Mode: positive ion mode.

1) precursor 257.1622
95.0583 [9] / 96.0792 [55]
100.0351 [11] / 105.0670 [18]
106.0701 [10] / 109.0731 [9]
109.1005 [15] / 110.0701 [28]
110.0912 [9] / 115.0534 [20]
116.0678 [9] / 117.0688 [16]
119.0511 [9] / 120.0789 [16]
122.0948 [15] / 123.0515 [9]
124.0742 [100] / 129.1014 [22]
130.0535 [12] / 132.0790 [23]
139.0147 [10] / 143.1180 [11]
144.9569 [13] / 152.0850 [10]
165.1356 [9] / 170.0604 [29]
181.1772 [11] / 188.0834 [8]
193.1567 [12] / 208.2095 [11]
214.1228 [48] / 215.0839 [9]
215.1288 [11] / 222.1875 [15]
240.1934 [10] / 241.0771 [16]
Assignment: By mass alone: 143.1180 C7H15N2O+, 109.1005 C8H13+. Formula candidates: C16H21N2O+ (71% of fragment height). It comes off at 286 s.

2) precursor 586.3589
126.0527 [3] / 183.1487 [3]
195.1127 [3] / 199.1802 [5] = C11H23N2O+
211.1436 [5] = C11H19N2O2+ / 227.1745 [4] = C12H23N2O2+
229.1538 [3] / 263.1382 [40]
264.1421 [6] / 360.1909 [100] = C19H26N3O4+
361.1946 [22] / 362.1976 [4]
Assignment: Tentatively CC(C)CC(N)C(=O)NC(CC(C)C)C(=O)N1CCCC1C(=O)N1CCCC1C(=O)NC(Cc1ccccc1)C(=O)O or a related isomer (C31H47N5O6, [M+H]+). It comes off at 354 s.
Chance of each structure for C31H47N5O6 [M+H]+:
  CC(C)CC(N)C(=O)NC(CC(C)C)C(=O)N1CCCC1C(=O)N1CCCC1C(=O)NC(Cc1ccccc1)C(=O)O, p=0.18
  CCC(C)C(N)C(=O)NC(C(=O)N1CCCC1C(=O)N1CCCC1C(=O)NC(Cc1ccccc1)C(=O)O)C(C)CC (in silico), p=0.03
  other, p=0.79

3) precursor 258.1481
95.0583 [7] / 96.0788 [12] = C6H10N+
103.0526 [32] = C8H7+ / 106.0629 [3]
107.0471 [5] = C7H7O+ / 108.0793 [3]
110.0694 [69] / 111.0547 [4]
115.0526 [5] = C9H7+ / 116.0676 [4]
117.0685 [14] = C9H9+ / 118.0646 [10] = C8H8N+
120.0789 [100] = C8H10N+ / 121.0621 [5] = C8H9O+
121.0826 [12] / 122.0587 [7] = C7H8NO+
124.0753 [5] = C7H10NO+ / 128.0604 [4]
129.0690 [12] = C10H9+ / 129.1040 [3]
130.0647 [20] = C9H8N+ / 131.0713 [9]
138.0635 [4] / 147.0796 [7] = C10H11O+
156.0766 [5] / 166.0619 [9]
178.1350 [5] / 195.1493 [4]
222.1269 [20] = C16H16N+ / 223.1333 [6]
223.1536 [5] / 234.1237 [6]
235.1185 [5] / 240.1380 [5] = C16H18NO+
251.1462 [5] / 253.1280 [3]
Assignment: Tentative composition C16H20NO2+. It comes off at 236 s.

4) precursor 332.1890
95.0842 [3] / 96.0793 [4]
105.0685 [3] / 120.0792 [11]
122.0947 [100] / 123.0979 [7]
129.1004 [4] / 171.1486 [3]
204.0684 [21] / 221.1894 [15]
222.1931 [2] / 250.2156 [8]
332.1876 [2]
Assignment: Formula candidates: C16H30NO4S+ (82% of fragment height). It comes off at 368 s.

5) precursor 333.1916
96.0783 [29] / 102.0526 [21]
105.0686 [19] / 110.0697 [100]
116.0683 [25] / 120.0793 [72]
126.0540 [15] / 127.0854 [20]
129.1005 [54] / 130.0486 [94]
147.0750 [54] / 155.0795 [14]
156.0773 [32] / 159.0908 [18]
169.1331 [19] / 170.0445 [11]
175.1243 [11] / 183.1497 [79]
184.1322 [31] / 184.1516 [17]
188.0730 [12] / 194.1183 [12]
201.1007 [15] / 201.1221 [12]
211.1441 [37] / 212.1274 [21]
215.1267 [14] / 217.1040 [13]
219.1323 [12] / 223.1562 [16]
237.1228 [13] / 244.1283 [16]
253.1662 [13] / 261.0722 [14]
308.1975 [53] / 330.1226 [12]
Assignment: By mass alone: 116.0683 C5H10NO2+, 102.0526 C4H8NO2+. It comes off at 263 s.

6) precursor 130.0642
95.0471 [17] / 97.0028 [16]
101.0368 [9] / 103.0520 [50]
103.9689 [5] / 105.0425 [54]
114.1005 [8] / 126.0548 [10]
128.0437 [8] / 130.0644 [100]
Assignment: Composition C9H8N+; not identified further. It comes off at 101 s.

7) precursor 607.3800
116.0687 [5] = C5H10NO2+ / 169.1331 [23] = C9H17N2O+
170.1360 [2] / 197.1279 [50] = C10H17N2O2+
198.1314 [5] / 213.1230 [100]
214.1265 [10] / 296.1962 [60]
297.1997 [10] / 312.1909 [5]
367.2699 [10] / 393.2490 [3]
395.2647 [39] / 396.2674 [8]
492.3176 [4] / 607.3814 [17] = C30H51N6O7+ (precursor)
Assignment: Tentatively CC(C)C(NC(=O)C1CCCN1)C(=O)NC(C(=O)NC(C(=O)N1CCCC1C(=O)N1CCCC1C(=O)O)C(C)C)C(C)C or a related isomer (C30H50N6O7, [M+H]+). Class: Polypeptides. It comes off at 267 s.
Chance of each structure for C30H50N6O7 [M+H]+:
  CC(C)C(NC(=O)C1CCCN1)C(=O)NC(C(=O)NC(C(=O)N1CCCC1C(=O)N1CCCC1C(=O)O)C(C)C)C(C)C, p=0.65
  CC(C)C(N)C(=O)N1CCCC1C(=O)NC(C(=O)NC(C(=O)N1CCCC1C(=O)N1CCCC1C(=O)O)C(C)C)C(C)C (in silico), p=0.04
  other, p=0.31

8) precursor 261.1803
95.0469 [27] = C6H7O+ / 96.0419 [4] = C5H6NO+
98.0219 [4] = C4H4NO2+ / 98.0582 [6] = C5H8NO+
98.0958 [5] = C6H12N+ / 102.0894 [46] = C5H12NO+
103.0521 [5] = C8H7+ / 107.0471 [8] = C7H7O+
110.0697 [18] / 112.0744 [9] = C6H10NO+
116.0323 [15] = C4H6NO3+ / 120.0792 [18] = C8H10N+
121.0812 [5] / 124.0745 [9] = C7H10NO+
126.0906 [8] = C7H12NO+ / 129.0693 [5] = C10H9+
129.0997 [6] = C6H13N2O+ / 130.0634 [17] = C9H8N+
130.0863 [8] = C6H12NO2+ / 131.0680 [4]
132.1001 [31] = C6H14NO2+ / 136.0769 [5]
141.1033 [7] / 144.1007 [100] = C7H14NO2+
145.1033 [7] / 152.1416 [4]
158.0995 [4] / 166.1221 [4]
172.0974 [9] / 180.1376 [5] = C11H18NO+
183.1489 [19] = C10H19N2O+ / 184.1524 [4]
190.1083 [13] / 211.1440 [6] = C11H19N2O2+
226.1433 [6] = C12H20NO3+ / 261.1809 [17] = C12H25N2O4+ (precursor)
Assignment: Likely formula C12H24N2O4 ([M+H]+, ion C12H25N2O4+). It comes off at 223 s.

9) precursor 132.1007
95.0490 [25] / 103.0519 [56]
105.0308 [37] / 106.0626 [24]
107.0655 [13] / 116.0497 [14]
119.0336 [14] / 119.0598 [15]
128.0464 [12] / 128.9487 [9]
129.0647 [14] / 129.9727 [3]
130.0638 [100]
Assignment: Tentative composition C6H14NO2+. Much of the strong signal is not assigned to this ion. It comes off at 238 s.

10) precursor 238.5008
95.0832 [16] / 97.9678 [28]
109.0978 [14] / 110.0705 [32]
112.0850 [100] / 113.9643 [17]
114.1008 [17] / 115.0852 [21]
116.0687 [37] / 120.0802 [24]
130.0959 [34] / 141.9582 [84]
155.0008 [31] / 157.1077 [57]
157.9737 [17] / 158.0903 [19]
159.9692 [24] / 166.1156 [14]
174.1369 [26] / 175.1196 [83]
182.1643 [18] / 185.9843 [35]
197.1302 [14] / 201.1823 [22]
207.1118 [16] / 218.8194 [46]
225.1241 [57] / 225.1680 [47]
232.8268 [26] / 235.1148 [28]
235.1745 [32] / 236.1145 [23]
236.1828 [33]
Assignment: No confident match or formula. It comes off at 100 s.

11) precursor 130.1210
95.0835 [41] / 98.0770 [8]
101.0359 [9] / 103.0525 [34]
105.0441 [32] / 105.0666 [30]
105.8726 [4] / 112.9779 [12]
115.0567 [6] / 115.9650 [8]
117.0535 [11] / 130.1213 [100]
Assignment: Tentative composition C7H16NO+. A better scan would help confirm this. It comes off at 314 s.

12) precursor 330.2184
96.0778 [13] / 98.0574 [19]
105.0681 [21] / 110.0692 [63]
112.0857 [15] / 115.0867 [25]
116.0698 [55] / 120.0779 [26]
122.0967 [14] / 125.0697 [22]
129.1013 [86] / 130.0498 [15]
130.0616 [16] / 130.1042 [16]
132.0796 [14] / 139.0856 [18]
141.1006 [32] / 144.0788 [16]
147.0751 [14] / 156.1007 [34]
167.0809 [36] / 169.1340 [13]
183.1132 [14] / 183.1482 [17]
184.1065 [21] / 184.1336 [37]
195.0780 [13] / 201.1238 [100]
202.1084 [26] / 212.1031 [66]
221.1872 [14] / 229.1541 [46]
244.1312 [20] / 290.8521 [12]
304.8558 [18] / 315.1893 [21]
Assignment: By mass alone: 122.0967 C8H12N+, 116.0698 C5H10NO2+, 115.0867 C5H11N2O+. It comes off at 288 s.

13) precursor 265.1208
95.0845 [3] / 96.0411 [3]
98.0582 [89] = C5H8NO+ / 103.0196 [67] = C4H7OS+
104.0226 [4] / 105.0340 [4]
107.0476 [100] = C7H7O+ / 108.0506 [10]
113.0689 [6] = C5H9N2O+ / 115.0538 [11] = C9H7+
116.0692 [61] = C5H10NO2+ / 117.0719 [4]
118.0849 [9] = C5H12NO2+ / 119.0469 [14] = C8H7O+
120.0464 [7] = C4H10NOS+ / 122.0592 [4]
126.0892 [5] = C7H12NO+ / 130.0635 [34] = C9H8N+
130.0847 [59] = C6H12NO2+ / 131.0668 [3]
132.0822 [14] = C6H14NS+ / 136.0744 [54] = C8H10NO+
137.0766 [8] / 140.0685 [4]
146.0619 [5] = C6H12NOS+ / 147.0435 [3]
154.0734 [15] / 155.0796 [15] = C7H11N2O2+
158.0811 [6] = C7H12NO3+ / 202.0902 [16]
203.0914 [5] / 217.1169 [4] = C9H17N2O4+
248.0950 [22] = C10H18NO4S+ / 261.1245 [10]
262.1260 [4] / 265.1223 [4] = C10H21N2O4S+ (precursor)
Assignment: Likely formula C10H20N2O4S ([M+H]+, ion C10H21N2O4S+). It comes off at 113 s.

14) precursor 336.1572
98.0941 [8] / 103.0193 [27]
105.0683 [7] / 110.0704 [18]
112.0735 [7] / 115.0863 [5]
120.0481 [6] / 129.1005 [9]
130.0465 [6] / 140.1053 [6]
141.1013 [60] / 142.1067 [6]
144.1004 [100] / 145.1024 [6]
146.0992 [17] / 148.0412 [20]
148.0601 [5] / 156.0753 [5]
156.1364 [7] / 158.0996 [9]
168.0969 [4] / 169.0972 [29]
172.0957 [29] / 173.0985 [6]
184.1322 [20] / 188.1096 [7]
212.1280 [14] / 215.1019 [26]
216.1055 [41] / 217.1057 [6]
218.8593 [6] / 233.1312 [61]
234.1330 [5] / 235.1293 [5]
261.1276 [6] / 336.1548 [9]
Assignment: Formula candidates: C13H26N3O5S+ (100% of fragment height). Top candidate: [M+H]+ of C13H25N3O5S. If C13H26N3O5S+: fragments: 233.1312 C10H21N2O2S+, 216.1055 C10H18NO2S+, 215.1019 C9H15N2O4+, 212.1280 C11H18NO3+, 188.1096 C9H18NOS+, 184.1322 C10H18NO2+, 172.0957 C8H14NO3+, 169.0972 C8H13N2O2+, 168.0969 C4H14N3O4+, 158.0996 C8H16NS+, 156.1364 C9H18NO+, 156.0753 C6H10N3O2+, 148.0601 C5H10NO4+, 148.0412 C5H10NO2S+, 146.0992 C7H16NS+, 144.1004 C7H14NO2+, 141.1013 C7H13N2O+, 140.1053 C8H14NO+, 129.1005 C6H13N2O+, 120.0481 C4H10NOS+, 115.0863 C5H11N2O+, 112.0735 C6H10NO+, 110.0704 C5H8N3+, 105.0683 C8H9+, 103.0193 C4H7OS+, 98.0941 C6H12N+. It comes off at 198 s.

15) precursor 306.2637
95.0839 [84] = C7H11+ / 96.0795 [43] = C6H10N+
97.0628 [13] = C6H9O+ / 97.0986 [20] = C7H13+
98.0936 [17] / 100.0736 [90] = C5H10NO+
101.0570 [17] = C5H9O2+ / 105.0687 [15] = C8H9+
107.0840 [42] = C8H11+ / 109.0629 [18] = C7H9O+
109.1001 [30] = C8H13+ / 116.1049 [15] = C6H14NO+
118.0842 [23] = C5H12NO2+ / 120.0778 [16]
121.0995 [49] = C9H13+ / 124.0742 [100] = C7H10NO+
125.0936 [14] = C8H13O+ / 126.0891 [31] = C7H12NO+
129.0999 [97] / 130.0850 [14] = C6H12NO2+
135.1157 [45] = C10H15+ / 136.0749 [12]
137.1323 [20] = C10H17+ / 142.1207 [21] = C8H16NO+
155.1420 [24] = C10H19O+ / 160.1322 [27] = C8H18NO2+
163.1473 [21] = C12H19+ / 205.1949 [54] = C15H25+
223.2047 [19] = C15H27O+ / 234.2217 [34] = C16H28N+
252.2317 [49] = C16H30NO+ / 253.2346 [16]
270.2419 [41] = C16H32NO2+ / 271.2453 [12]
288.2515 [28] = C16H34NO3+ / 306.2603 [14] = C16H36NO4+ (precursor)
Assignment: Tentative composition C16H36NO4+. This spectrum alone may not be enough to confirm it. It comes off at 358 s.
Chance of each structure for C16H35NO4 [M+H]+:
  2-[2-[2-(2-hydroxyethoxy)ethyl-octylamino]ethoxy]ethanol, CCCCCCCCN(CCOCCO)CCOCCO, p=0.35
  other, p=0.65

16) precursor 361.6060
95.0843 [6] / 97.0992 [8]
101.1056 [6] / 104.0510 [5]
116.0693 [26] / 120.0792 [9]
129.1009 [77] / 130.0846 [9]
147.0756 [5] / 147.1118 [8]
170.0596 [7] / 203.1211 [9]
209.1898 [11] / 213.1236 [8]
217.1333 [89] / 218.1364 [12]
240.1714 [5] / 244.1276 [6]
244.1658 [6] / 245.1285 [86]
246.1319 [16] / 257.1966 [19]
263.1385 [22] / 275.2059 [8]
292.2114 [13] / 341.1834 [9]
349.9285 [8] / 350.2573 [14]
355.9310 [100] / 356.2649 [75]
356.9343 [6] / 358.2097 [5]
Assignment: By mass alone: 116.0693 C5H10NO2+, 101.1056 C5H13N2+, 97.0992 C7H13+. It comes off at 273 s.

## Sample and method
Organism or sample type: Xenorhabdus
Mass spectrometer: impact
Preparation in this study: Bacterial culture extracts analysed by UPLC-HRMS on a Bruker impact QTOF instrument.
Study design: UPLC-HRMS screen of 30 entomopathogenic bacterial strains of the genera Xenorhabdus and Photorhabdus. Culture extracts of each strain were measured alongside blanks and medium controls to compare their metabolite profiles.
Project: Xenorhabdus Photorhabdus GoetheUni
Repository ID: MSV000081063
